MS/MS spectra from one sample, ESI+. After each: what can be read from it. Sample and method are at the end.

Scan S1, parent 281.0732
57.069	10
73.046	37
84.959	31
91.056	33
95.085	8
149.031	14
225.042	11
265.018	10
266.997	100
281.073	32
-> Likely siloxane background ion. Eluted at 4.6 min.

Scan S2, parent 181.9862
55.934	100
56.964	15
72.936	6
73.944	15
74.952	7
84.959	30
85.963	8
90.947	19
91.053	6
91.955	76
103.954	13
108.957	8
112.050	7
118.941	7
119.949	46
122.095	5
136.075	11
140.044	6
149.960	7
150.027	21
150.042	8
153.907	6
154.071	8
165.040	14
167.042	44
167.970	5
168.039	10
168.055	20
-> Likely inorganic or metal-containing ion. Eluted at 4.6 min.

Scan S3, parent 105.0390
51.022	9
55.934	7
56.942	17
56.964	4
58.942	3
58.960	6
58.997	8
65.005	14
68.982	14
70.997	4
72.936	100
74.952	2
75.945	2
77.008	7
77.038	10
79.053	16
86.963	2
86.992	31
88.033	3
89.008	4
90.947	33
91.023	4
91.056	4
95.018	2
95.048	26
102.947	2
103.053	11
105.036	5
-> No confident formula. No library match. Eluted at 4.6 min.

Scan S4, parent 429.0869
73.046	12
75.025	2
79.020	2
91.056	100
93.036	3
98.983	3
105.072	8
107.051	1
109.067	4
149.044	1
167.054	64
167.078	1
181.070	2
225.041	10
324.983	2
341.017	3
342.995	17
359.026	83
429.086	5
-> Likely siloxane background ion. Eluted at 4.6 min.

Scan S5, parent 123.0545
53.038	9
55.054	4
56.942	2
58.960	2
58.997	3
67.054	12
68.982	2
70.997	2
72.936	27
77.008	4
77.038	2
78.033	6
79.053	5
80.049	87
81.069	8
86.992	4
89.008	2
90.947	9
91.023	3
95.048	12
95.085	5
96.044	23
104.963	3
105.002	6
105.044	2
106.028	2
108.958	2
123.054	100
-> Losses from the precursor: HCN to 96.044, HNCO to 80.049. Likely Nicotinamide, NC(=O)c1cccnc1 or a close isomer (C6H6N2O, [M+H]+). Class: Pyridines and derivatives. Eluted at 4.7 min.
Structure candidates for C6H6N2O [M+H]+, most likely first: Nicotinamide, NC(=O)c1cccnc1: 43%; something else: 57%

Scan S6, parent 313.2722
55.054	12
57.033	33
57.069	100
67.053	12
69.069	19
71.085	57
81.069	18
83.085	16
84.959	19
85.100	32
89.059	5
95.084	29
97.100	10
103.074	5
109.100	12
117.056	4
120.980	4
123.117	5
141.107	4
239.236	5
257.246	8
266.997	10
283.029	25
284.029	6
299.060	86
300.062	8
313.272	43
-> Tentatively the lipid MG 16:0 (C19H38O4, [M+H-H2O]+). Eluted at 4.7 min.

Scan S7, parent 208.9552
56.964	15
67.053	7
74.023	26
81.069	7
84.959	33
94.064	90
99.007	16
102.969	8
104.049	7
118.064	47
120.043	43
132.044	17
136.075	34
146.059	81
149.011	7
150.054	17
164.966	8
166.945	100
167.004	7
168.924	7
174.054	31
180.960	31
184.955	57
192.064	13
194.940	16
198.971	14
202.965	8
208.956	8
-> Losses from the precursor: CO to 180.960, C2H2O to 166.945. No confident formula. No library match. Eluted at 4.7 min.

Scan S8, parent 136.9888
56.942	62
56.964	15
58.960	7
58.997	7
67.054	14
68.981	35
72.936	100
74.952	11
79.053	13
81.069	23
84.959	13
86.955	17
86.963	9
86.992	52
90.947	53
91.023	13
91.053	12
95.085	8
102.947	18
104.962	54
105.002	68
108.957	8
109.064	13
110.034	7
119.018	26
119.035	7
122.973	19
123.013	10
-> Probably not a sample metabolite as such: iron adduct ion, FeC2H9O3+. Eluted at 4.7 min.

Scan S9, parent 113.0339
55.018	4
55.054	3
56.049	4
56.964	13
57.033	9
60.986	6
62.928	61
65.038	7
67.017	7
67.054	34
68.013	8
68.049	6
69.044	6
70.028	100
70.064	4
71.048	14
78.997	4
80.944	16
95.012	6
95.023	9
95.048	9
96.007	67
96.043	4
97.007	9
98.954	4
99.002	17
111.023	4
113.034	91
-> Losses from the precursor: NH3 to 96.007, HNCO to 70.028. Likely Uracil, O=c1cc[nH]c(=O)[nH]1 (C4H4N2O2, [M+H]+). A better scan would help confirm this. Eluted at 4.7 min.
Structure candidates for C4H4N2O2 [M+H]+, most likely first: Uracil, O=c1cc[nH]c(=O)[nH]1: 72%; something else: 28%

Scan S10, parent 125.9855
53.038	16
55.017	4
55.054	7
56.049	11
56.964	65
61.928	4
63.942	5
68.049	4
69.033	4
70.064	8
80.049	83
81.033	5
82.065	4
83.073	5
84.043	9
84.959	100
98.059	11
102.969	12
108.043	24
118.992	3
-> No confident formula. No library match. Eluted at 4.7 min.

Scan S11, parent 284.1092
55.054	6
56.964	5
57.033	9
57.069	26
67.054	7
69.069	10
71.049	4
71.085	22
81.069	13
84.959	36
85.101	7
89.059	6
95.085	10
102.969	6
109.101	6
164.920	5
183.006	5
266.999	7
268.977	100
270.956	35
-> Best ion formula, uncertain: C11H19NNaO6+. Another ion of the same compound would help confirm this. Much of the strong signal is not assigned to this ion. Eluted at 4.7 min.

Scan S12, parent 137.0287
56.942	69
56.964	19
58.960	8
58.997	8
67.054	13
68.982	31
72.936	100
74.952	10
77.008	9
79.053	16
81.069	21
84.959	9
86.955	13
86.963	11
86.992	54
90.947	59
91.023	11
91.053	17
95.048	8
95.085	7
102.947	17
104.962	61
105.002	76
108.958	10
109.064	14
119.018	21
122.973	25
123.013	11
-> Losses from the precursor: H2O to 119.018, CH4O to 105.002, CH2O2 to 91.023. By mass alone: 91.053 C7H7+. Possible markers: 91.053 (benzyl or tropylium). No confident formula. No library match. Eluted at 4.7 min.

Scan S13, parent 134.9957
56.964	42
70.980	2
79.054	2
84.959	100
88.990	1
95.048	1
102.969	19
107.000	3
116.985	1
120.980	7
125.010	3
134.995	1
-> Probably not a sample metabolite as such: calcium adduct ion, CaC2H7O4+. Eluted at 4.7 min.

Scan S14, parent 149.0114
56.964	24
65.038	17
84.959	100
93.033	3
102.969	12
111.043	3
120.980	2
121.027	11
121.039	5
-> Losses from the precursor: C2H6O to 102.969. No confident formula. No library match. Eluted at 4.7 min.

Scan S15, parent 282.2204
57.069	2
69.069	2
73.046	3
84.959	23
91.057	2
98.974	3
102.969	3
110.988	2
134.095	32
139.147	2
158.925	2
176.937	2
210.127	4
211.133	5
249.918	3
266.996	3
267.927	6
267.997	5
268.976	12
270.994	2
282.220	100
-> The ion is C20H28N+. Eluted at 4.7 min.

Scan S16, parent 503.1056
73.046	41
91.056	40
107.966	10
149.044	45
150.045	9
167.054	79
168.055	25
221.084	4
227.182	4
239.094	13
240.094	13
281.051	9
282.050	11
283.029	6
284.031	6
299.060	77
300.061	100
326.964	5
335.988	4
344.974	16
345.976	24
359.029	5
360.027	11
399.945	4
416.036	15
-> Likely siloxane background ion. Eluted at 4.7 min.

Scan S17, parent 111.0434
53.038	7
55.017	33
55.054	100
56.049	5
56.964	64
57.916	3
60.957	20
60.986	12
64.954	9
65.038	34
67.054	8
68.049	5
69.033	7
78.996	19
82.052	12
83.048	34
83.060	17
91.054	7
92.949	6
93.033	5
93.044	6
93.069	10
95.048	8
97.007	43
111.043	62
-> Losses from the precursor: CO to 83.048, CH2O2 to 65.038. Likely formula C6H6O2 ([M+H]+, ion C6H7O2+). Eluted at 4.7 min.

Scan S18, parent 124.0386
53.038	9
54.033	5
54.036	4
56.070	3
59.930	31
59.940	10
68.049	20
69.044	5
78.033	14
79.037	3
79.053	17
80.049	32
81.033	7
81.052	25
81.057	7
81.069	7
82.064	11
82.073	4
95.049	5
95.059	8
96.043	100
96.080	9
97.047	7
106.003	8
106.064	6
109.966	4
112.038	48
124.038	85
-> Losses from the precursor: CO to 96.043, CO2 to 80.049, CH2O2 to 78.033. Likely formula C6H5NO2 ([M+H]+, ion C6H6NO2+). Eluted at 4.7 min.
Structure candidates for C6H5NO2 [M+H]+, most likely first: nicotinic acid, O=C(O)c1cccnc1: 21%; 5-hydroxypyridine-2-carbaldehyde, O=Cc1ccc(O)cn1: 11%; something else: 68%

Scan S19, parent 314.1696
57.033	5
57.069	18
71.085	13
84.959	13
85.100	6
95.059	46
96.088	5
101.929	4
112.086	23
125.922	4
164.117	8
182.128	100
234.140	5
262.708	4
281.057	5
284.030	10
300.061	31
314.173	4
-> Losses from the precursor: C5H8O4 to 182.128. By mass alone: 112.086 C5H10N3+, 95.059 C5H7N2+, 57.069 C4H9+. No confident formula. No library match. Eluted at 4.7 min.

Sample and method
Source: Homo sapiens
Acquired on: Orbitrap Fusion Lumos
Material: plasma (NIST SRM 1950)
Extract: cold ethanol protein precipitation
Method: C18 HSS T3, positive mode
Data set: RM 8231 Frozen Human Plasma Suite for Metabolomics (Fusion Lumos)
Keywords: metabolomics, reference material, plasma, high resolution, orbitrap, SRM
